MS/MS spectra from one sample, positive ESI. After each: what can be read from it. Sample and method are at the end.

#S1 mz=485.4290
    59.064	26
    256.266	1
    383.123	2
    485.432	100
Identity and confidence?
Composition C28H57N2O4+; not identified further. Another ion of the same compound would help confirm this. tR 332 s.

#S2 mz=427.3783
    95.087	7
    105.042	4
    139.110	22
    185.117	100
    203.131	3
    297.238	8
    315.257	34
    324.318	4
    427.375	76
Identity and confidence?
Best ion formula, uncertain: C26H51O4+. Class: Fatty Acyls. This scan alone may not settle the call. Estimated probability 0.69. tR 332 s.
Possible structures for C26H50O4 [M+H]+ (probability): Dioctyl sebacate, CCCCCCCCOC(=O)CCCCCCCCC(=O)OCCCCCCCC: 0.07 | bis (2ethylhexyl) sebacate, CCCCC(CC)COC(=O)CCCCCCCCC(=O)OCC(CC)CCCC: 0.03 | other: 0.90
Peak formulas, by exact mass: 427.375 = C26H51O4+ (precursor) | 185.117 = C10H17O3+ | 139.110 = C9H15O+

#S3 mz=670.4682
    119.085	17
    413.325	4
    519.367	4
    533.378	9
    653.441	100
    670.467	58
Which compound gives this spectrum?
C40H64NO7+; most likely C40H60O7 as [M+NH4]+. No structure assigned. Estimated probability 0.79. tR 325 s.
Possible structures for C40H60O7 [M+NH4]+ (probability): CCCCCCCCCCCCCCCCCC(=O)OCC(O)C1OC(c2ccc(C)cc2)OC2COC(c3ccc(C)cc3)OC21: 0.30 | CCCCCCCCCCCCCCCCCC(=O)OCC(O)C1OC(c2ccc(C)c(C)c2)OC2COC(c3ccccc3)OC21 (in silico): 0.03 | CCCCCCCCCCCCCCCC(=O)OCC(O)C1OC(c2ccc(CC)cc2)OC2COC(c3ccc(CC)cc3)OC21 (in silico): 0.03 | other: 0.64
Peak formulas, by exact mass: 670.467 = C40H64NO7+ (precursor) | 653.441 = C40H61O7+ (loss of NH3) | 533.378 = C32H53O6+ (loss of C8H11NO) | 413.325 = C24H45O5+ | 119.085 = C9H11+

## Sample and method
Study design: Serum from people with fatty liver disease (NAFLD/NASH) was collected at baseline and after 1 and 12 months of subcutaneous leptin treatment. The study asks how the serum metabolome changes during leptin administration.
Run type: standard
Material: lipid standards
Method: positive mode QTOF
Study: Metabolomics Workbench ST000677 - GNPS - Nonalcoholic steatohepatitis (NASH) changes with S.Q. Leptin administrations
